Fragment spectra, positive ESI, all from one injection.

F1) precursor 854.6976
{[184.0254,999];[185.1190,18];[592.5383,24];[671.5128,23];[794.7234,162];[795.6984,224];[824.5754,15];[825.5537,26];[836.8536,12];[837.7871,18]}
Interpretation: Tentative composition C50H97NO7P+. This scan alone may not settle the call. RT 1448 s.

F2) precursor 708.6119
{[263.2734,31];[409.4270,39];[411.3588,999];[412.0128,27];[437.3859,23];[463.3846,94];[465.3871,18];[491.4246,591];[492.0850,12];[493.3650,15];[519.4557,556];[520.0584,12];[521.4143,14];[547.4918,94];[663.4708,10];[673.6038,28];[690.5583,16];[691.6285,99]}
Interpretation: Tentative composition C43H82NO6+. This scan alone may not settle the call. Some main peaks are unassigned, so the spectrum may be mixed. RT 1479 s.

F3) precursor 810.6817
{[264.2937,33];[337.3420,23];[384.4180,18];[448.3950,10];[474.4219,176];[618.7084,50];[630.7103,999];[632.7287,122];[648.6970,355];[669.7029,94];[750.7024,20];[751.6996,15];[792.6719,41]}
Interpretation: Tentative composition C48H92NO8+. This scan alone may not settle the call. Some main peaks are unassigned, so the spectrum may be mixed. RT 1453 s.

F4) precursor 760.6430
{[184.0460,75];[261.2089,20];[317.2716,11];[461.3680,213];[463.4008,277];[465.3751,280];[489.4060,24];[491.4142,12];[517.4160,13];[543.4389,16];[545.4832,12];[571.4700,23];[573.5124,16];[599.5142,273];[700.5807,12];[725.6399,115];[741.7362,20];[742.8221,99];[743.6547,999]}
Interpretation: The ion is C47H86NO6+. This scan alone may not settle the call. Some main peaks are unassigned, so the spectrum may be mixed. RT 1498 s.

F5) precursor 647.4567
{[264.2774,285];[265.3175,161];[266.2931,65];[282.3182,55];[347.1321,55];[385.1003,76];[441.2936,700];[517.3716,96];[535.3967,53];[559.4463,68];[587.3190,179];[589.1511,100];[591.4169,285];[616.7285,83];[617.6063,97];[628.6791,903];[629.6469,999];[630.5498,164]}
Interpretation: Tentative composition C42H64O3P+. This scan alone may not settle the call. RT 1495 s.

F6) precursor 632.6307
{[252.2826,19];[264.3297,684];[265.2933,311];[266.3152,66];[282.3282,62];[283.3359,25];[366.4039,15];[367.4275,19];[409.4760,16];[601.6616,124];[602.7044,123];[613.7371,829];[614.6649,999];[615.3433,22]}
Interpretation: The ion is C42H82NO2+. This scan alone may not settle the call. Some main peaks are unassigned, so the spectrum may be mixed. RT 1468 s.

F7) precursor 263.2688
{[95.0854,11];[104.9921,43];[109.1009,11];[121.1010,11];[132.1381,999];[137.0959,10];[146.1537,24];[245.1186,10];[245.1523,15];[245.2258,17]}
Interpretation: Tentative composition C14H35N2O2+. RT 1502 s.
Peak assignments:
  132.1381: C7H18NO+ (loss of C7H17NO)

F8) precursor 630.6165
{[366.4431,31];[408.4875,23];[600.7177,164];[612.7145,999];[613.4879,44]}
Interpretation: The ion is C42H80NO2+. This scan alone may not settle the call. Some main peaks are unassigned, so the spectrum may be mixed. RT 1466 s.

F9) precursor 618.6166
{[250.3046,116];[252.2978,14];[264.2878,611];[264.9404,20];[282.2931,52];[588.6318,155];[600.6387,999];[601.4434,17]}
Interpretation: Tentative composition C41H80NO2+. This scan alone may not settle the call. Some main peaks are unassigned, so the spectrum may be mixed. RT 1496 s.

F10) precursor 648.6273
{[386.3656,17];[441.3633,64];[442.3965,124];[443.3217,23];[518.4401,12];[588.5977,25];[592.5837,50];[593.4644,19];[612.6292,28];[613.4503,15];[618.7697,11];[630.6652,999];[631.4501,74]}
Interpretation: The ion is C42H82NO3+. This scan alone may not settle the call. RT 1477 s.

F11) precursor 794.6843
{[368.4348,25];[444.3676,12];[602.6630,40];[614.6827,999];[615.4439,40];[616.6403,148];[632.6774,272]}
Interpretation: The ion is C48H92NO7+. This scan alone may not settle the call. RT 1465 s.

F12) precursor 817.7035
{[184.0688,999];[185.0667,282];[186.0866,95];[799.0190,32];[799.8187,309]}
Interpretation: Tentative composition C47H96N2O6P+. The selected precursor is its M+2 isotope peak. RT 1454 s.

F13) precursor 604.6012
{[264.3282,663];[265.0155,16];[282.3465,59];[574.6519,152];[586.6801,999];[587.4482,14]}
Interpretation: The ion is C40H78NO2+. This scan alone may not settle the call. Some main peaks are unassigned, so the spectrum may be mixed. RT 1470 s.

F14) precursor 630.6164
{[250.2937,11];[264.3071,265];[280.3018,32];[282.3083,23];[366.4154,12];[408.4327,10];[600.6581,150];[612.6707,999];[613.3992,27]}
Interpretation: The ion is C42H80NO2+. This scan alone may not settle the call. Some main peaks are unassigned, so the spectrum may be mixed. RT 1475 s.

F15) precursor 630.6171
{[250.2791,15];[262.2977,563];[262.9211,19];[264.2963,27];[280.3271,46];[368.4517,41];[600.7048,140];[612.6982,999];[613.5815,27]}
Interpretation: Tentative composition C42H80NO2+. This scan alone may not settle the call. Some main peaks are unassigned, so the spectrum may be mixed. RT 1485 s.

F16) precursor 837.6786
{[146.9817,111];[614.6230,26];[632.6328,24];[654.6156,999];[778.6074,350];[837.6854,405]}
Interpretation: Likely the lipid SM 42:1;O2 (C47H95N2O6P, [M+Na]+). RT 1469 s.
Peak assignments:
  837.6854: C47H95N2NaO6P+ (precursor)
  778.6074: C44H86NNaO6P+ (loss of C3H9N)
  146.9817: C2H5NaO4P+

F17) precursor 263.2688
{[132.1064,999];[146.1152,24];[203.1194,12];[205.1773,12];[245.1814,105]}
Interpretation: Tentative composition C14H35N2O2+. This scan alone may not settle the call. Some main peaks are unassigned, so the spectrum may be mixed. RT 1502 s.

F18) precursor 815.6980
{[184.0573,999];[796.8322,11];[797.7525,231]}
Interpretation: Tentative composition C47H96N2O6P+. Some main peaks are unassigned, so the spectrum may be mixed. RT 1474 s.

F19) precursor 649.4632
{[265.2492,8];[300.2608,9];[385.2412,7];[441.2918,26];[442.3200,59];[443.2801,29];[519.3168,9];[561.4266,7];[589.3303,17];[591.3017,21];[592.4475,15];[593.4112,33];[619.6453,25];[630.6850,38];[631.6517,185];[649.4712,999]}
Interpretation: Tentative composition C42H64O3P+. The selected precursor is its M+2 isotope peak. RT 1491 s.

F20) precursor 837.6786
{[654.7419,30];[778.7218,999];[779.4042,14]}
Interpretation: The ion is C47H95N2NaO6P+. This ion alone may not settle the call. Some main peaks are unassigned, so the spectrum may be mixed. RT 1469 s.

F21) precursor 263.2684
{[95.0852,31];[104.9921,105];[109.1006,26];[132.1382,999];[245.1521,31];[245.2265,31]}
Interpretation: Tentative composition C14H35N2O2+. RT 1482 s.
Peak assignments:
  132.1382: C7H18NO+ (loss of C7H17NO)

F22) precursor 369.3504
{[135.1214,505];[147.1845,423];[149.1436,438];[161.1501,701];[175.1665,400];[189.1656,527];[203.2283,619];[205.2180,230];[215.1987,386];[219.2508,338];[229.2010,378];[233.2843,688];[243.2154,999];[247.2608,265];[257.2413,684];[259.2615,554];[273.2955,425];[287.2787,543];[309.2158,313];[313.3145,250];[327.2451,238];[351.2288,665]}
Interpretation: The ion is C27H45+. This scan alone may not settle the call. RT 1511 s.

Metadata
Mass spectrometer: LTQ Velos ETD
Method: LC-MS/MS lipidomics positive mode
Run type: pooled QC
Data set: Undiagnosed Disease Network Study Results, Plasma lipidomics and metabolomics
